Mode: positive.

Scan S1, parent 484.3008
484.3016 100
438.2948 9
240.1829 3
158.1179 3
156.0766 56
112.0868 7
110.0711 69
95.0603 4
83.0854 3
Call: Ion C24H42N3O7+, likely [M+H]+ of C24H41N3O7; structure open. Class: Carboxylic acids and derivatives. Eluted at 3.4 min.
Possible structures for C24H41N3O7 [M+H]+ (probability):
CC(CCCCCCCCCC(=O)NC(Cc1cnc[nH]1)C(=O)O)OC1OC(C)C(O)CC1O (in silico): 0.11
other: 0.89
Peak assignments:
83.0854 = C6H11+
95.0603 = C5H7N2+
110.0711 = C5H8N3+
112.0868 = C5H10N3+
156.0766 = C6H10N3O2+
158.1179 = C8H16NO2+
438.2948 = C23H40N3O5+
484.3016 = C24H42N3O7+ precursor

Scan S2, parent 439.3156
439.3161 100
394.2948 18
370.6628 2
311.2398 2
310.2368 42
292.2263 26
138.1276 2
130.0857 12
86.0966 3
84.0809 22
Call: Tentative composition C24H43N2O5+. This scan alone may not settle the call. Eluted at 3.4 min.
Peak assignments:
84.0809 = C5H10N+
86.0966 = C5H12N+
130.0857 = C6H12NO2+
138.1276 = C9H16N+
292.2263 = C18H30NO2+
310.2368 = C18H32NO3+
394.2948 = C23H40NO4+
439.3161 = C24H43N2O5+ precursor

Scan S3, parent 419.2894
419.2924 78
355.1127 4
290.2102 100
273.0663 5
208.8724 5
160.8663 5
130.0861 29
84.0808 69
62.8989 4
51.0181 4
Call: Tentative formulas, best first: C24H39N2O4+ (score 0.71, explains 62%). Top candidate: [M+H]+ of C24H38N2O4. If C24H39N2O4+: assigned ions: 290.2102 C18H28NO2+, 130.0861 C6H12NO2+, 84.0808 C5H10N+. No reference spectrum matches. Eluted at 3.4 min.

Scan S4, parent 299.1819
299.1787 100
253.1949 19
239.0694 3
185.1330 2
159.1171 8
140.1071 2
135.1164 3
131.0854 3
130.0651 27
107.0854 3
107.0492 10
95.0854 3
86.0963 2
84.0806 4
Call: Low-mass fragments fit 159.1171 C12H15+, 135.1164 C10H15+, 131.0854 C10H11+, 107.0854 C8H11+, 95.0854 C7H11+, 86.0963 C5H12N+, 84.0806 C5H10N+. No formula scored well. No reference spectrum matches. Eluted at 3.5 min.

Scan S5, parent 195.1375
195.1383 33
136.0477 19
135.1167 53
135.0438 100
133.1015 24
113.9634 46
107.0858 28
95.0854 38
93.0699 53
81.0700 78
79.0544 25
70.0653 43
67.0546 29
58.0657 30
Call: Mass differences fit C2H4O2 to 135.1167. Low-mass fragments fit 135.1167 C10H15+, 133.1015 C10H13+, 107.0858 C8H11+, 95.0854 C7H11+, 93.0699 C7H9+, 81.0700 C6H9+, 79.0544 C6H7+, 67.0546 C5H7+, 58.0657 C3H8N+. No formula scored well. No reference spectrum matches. Eluted at 3.5 min.

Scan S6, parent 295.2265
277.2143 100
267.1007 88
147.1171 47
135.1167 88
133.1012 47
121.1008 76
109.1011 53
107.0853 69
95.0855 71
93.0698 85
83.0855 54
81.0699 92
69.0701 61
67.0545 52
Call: Low-mass fragments fit 147.1171 C11H15+, 135.1167 C10H15+, 133.1012 C10H13+, 121.1008 C9H13+, 109.1011 C8H13+, 107.0853 C8H11+, 95.0855 C7H11+, 93.0698 C7H9+, 83.0855 C6H11+, 81.0699 C6H9+, 69.0701 C5H9+, 67.0545 C5H7+. No formula scored well. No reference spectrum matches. Eluted at 3.5 min.

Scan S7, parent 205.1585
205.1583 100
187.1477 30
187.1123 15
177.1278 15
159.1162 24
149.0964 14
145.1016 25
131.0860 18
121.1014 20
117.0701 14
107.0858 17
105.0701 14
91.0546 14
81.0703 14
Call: Mass differences fit H2O to 187.1477, C2H4 to 177.1278, C2H6O to 159.1162, C4H8 to 149.0964. Low-mass fragments fit 159.1162 C12H15+, 149.0964 C10H13O+, 145.1016 C11H13+, 131.0860 C10H11+, 121.1014 C9H13+, 117.0701 C9H9+, 107.0858 C8H11+, 105.0701 C8H9+, 91.0546 C7H7+, 81.0703 C6H9+. No formula scored well. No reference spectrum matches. Eluted at 3.5 min.

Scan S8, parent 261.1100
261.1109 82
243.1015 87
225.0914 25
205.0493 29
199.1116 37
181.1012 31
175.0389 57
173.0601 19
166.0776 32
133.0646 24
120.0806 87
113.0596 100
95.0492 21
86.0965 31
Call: Low-mass fragments fit 120.0806 C8H10N+, 113.0596 C6H9O2+, 95.0492 C6H7O+, 86.0965 C5H12N+. No formula scored well. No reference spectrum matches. Eluted at 3.5 min.

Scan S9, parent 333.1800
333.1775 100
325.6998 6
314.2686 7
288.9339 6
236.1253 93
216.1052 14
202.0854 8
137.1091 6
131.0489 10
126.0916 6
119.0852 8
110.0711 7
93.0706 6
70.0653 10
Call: Low-mass fragments fit 126.0916 C7H12NO+, 119.0852 C9H11+, 110.0711 C5H8N3+, 70.0653 C4H8N+. No formula scored well. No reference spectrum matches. Eluted at 3.5 min.

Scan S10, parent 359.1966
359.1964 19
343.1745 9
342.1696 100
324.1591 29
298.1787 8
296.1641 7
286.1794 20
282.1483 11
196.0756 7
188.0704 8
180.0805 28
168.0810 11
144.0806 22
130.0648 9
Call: Ion C20H27N2O4+, likely [M+H]+ of C20H26N2O4; structure open. Eluted at 3.5 min.
Possible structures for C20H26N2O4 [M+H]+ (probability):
O=C(O)CCCCCCCC1NC(C(=O)O)Cc2c1[nH]c1ccccc21 (in silico): 0.17
other: 0.83
Peak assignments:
130.0648 = C9H8N+
144.0806 = C10H10N+
168.0810 = C12H10N+
180.0805 = C13H10N+
188.0704 = C11H10NO2+
196.0756 = C13H10NO+
282.1483 = C18H20NO2+
286.1794 = C18H24NO2+
296.1641 = C19H22NO2+
298.1787 = C19H24NO2+
324.1591 = C20H22NO3+
342.1696 = C20H24NO4+
359.1964 = C20H27N2O4+ precursor

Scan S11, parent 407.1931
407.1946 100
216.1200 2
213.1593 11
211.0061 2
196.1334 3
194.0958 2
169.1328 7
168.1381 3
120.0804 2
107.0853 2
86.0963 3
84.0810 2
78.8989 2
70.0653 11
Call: Ion C22H28N2NaO4+, likely [M+Na]+ of C22H28N2O4; structure open. This ion alone may not settle the call. Eluted at 3.5 min.
Peak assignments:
70.0653 = C4H8N+
84.0810 = C5H10N+
86.0963 = C5H12N+
107.0853 = C8H11+
120.0804 = C8H10N+
168.1381 = C10H18NO+
169.1328 = C9H17N2O+
194.0958 = C14H12N+
196.1334 = C11H18NO2+
213.1593 = C11H21N2O2+
216.1200 = C8H19NNaO4+
407.1946 = C22H28N2NaO4+ precursor

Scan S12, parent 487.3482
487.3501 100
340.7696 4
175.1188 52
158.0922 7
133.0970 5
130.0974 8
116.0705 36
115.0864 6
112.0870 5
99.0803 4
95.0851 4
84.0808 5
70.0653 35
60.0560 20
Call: Low-mass fragments fit 158.0922 C6H12N3O2+, 133.0970 C5H13N2O2+, 130.0974 C5H12N3O+, 116.0705 C5H10NO2+, 115.0864 C5H11N2O+, 112.0870 C5H10N3+, 99.0803 C6H11O+, 95.0851 C7H11+, 84.0808 C5H10N+, 70.0653 C4H8N+. Tentative formulas, best first: C24H47N4O6+ (score 0.19, explains 90%). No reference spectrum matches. Eluted at 3.5 min.

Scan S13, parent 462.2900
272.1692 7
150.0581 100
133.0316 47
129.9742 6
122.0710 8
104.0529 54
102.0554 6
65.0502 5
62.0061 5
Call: Tentative composition C23H44NO6S+. Eluted at 3.5 min.
Peak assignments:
62.0061 = CH4NS+
102.0554 = C4H8NO2+
104.0529 = C4H10NS+
133.0316 = C5H9O2S+
150.0581 = C5H12NO2S+

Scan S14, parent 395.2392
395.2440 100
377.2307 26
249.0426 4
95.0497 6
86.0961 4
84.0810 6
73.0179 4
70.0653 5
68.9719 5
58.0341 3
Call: Low-mass fragments fit 95.0497 C6H7O+, 86.0961 C5H12N+, 84.0810 C5H10N+, 70.0653 C4H8N+. No formula scored well. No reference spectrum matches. Eluted at 3.6 min.

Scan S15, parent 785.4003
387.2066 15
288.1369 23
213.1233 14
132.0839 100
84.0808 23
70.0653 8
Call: Ion C38H57N8O8S+, likely [M+H]+ of C38H56N8O8S; structure open. Eluted at 3.6 min.
Possible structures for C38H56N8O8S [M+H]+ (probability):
CSCCC(C(=O)NC(CCC(N)=O)C(=O)NC(C(=O)NC(Cc1c[nH]c2ccccc12)C(=O)N1CCCC1C(=O)N1CCCC1C(=O)O)C(C)C)N(C)C (in silico): 0.10
other: 0.90
Peak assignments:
70.0653 = C4H8N+
84.0808 = C5H10N+
132.0839 = C6H14NS+

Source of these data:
Species: Mus musculus
Instrument: Q Exactive
Preparation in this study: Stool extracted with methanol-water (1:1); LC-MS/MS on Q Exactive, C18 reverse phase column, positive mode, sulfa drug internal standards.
Extract: methanol-water (1:1)
Sleep: ad libitum
Strain: C57BL/6N
Latitude and longitude as deposited: 42.06 N, 87.67 W
Time: necropsy
Treatment: MV
Method: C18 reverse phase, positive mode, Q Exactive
Material: stool
Study: ONR Primary - Stool
Keywords: sleep, GNPS, ONR, Stool, Metabolomics
